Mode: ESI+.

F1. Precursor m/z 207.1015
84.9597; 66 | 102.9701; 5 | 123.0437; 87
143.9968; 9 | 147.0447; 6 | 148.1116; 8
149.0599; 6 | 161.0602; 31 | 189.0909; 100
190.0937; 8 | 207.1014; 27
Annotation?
Likely formula C12H14O3 ([M+H]+, ion C12H15O3+). Confidence 0.81. Eluted at 3.3 min.
Possible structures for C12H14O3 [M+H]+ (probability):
CC12CCC(Cc3cc(O)c(O)cc31)O2 (0.07)
spiro[3,4-dihydrochromene-2,2'-oxolane]-6-ol, Oc1ccc2c(c1)CCC1(CCCO1)O2 (0.05)
Bruguierol C, CC12CCC(Cc3cc(O)cc(O)c31)O2 (0.04)
something else (0.84)
Peaks:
123.0437: C7H7O2+
147.0447: C9H7O2+
149.0599: C9H9O2+
161.0602: C10H9O2+
189.0909: C12H13O2+
207.1014: precursor

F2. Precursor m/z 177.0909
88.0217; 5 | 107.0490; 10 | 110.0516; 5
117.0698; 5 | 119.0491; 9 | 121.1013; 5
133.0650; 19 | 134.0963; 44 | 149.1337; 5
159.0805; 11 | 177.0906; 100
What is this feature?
Likely formula C11H12O2 ([M+H]+, ion C11H13O2+). Eluted at 3.7 min.

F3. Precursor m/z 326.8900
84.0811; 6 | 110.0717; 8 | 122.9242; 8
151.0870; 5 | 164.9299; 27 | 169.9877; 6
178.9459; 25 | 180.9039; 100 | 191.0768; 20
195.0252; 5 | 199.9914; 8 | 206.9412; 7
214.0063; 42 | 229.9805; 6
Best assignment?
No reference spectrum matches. No confident formula. Small ions: 84.0811 C5H10N+. Eluted at 0.3 min.

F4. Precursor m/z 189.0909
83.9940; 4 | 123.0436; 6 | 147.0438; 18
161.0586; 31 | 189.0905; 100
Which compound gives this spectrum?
Composition C12H13O2+; not identified further. A better scan would help confirm this. Confidence 0.97. Eluted at 3.3 min.
Peaks:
123.0436: C7H7O2+
147.0438: C9H7O2+
161.0586: C10H9O2+
189.0905: precursor

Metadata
Species: Rattus
MS platform: Q Exactive
Preparation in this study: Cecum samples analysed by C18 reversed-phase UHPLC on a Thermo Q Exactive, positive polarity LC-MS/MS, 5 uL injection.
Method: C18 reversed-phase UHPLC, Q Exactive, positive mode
Material: cecum
Data set: SEED - Rat Cecum
Repository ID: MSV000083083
